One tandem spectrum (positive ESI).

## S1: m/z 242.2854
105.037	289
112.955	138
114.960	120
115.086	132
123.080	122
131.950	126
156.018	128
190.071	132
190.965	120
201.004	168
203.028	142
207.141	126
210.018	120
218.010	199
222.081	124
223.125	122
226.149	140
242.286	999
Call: Tentative composition C16H36N+. Much of the strong signal is not assigned to this ion. Retention time: 46 s.

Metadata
Species: Homo sapiens
Mass spectrometer: maXis
Preparation in this study: Swab samples, reversed-phase C18 column, positive ion mode LC-MS on a maXis qTOF instrument.
Material: swab, mouth
Method: C18 column, positive mode, maXis
Study: Surferbiome Morocco
MassIVE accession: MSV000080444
